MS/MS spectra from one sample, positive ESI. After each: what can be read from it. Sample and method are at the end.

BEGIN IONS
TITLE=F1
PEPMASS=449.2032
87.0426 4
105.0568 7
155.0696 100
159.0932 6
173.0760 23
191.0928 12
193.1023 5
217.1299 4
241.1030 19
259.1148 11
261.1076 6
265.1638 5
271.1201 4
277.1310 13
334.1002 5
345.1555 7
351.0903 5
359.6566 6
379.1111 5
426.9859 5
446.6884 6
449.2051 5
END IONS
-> C20H33O11+; most likely C20H32O11 as [M+H]+. No structure assigned. Estimated probability 0.73. Observed at 184 s.
Peak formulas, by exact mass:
- 87.0426: C4H7O2+
- 155.0696: C8H11O3+
- 259.1148: C12H19O6+
- 265.1638: C12H25O6+
- 345.1555: C16H25O8+
- 351.0903: C13H19O11+ (loss of C7H14)
- 449.2051: C20H33O11+ (precursor)
Possible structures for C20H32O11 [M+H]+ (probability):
- CC(O)CC(=O)OC(C)CC(=O)OC(C)CC(=O)OC(C)CC(=O)OC(C)CC(=O)O (0.38)
- CCC(O)C(=O)OC(CC)C(=O)OC(CC)C(=O)OC(CC)C(=O)OC(CC)C(=O)O (0.10)
- not listed (0.52)

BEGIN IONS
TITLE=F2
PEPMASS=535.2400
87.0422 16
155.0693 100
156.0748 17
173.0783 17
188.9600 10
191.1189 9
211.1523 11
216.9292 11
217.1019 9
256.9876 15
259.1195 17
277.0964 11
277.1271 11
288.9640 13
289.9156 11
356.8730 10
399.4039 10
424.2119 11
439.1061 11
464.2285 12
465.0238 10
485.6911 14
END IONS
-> Best ion formula, uncertain: C24H39O13+. This scan alone may not settle the call. Much of the strong signal is not assigned to this ion. Observed at 197 s.

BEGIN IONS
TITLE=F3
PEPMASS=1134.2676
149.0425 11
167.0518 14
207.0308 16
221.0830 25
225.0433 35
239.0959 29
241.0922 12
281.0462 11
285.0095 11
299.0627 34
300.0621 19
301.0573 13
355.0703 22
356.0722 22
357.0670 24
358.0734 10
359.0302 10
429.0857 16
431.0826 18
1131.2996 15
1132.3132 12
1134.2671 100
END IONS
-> Reads as siloxane background ion. Estimated probability 0.95. Observed at 475 s.

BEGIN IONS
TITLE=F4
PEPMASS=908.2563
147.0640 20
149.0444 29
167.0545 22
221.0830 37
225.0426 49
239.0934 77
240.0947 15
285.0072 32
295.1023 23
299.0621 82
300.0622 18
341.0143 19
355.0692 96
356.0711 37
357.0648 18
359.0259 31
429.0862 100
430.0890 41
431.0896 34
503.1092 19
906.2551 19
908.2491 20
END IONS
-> Reads as siloxane background ion. Estimated probability 0.95. Observed at 575 s.

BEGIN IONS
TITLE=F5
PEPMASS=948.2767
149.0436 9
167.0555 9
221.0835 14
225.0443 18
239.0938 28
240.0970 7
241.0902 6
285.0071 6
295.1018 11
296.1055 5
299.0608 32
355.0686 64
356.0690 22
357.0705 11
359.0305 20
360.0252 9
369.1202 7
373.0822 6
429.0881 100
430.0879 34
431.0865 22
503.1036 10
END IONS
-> Reads as siloxane background ion. Estimated probability 0.95. Observed at 579 s.

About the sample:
Study organism: Homo sapiens
Mass spectrometer: maXis
Preparation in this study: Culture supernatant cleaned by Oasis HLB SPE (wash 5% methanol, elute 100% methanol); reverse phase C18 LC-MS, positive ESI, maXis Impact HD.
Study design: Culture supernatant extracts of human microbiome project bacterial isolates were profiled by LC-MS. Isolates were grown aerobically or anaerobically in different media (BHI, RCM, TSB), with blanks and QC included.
Run details: setting: anaerobic; extract: SPE, 100% methanol elution; medium: tryptic soy broth; material: culture supernatant; strain: Peptoniphilus sp. BV3AC2; method: C18 reverse phase, positive ESI, maXis Impact HD
Dataset: HMP cultures full set
Accession: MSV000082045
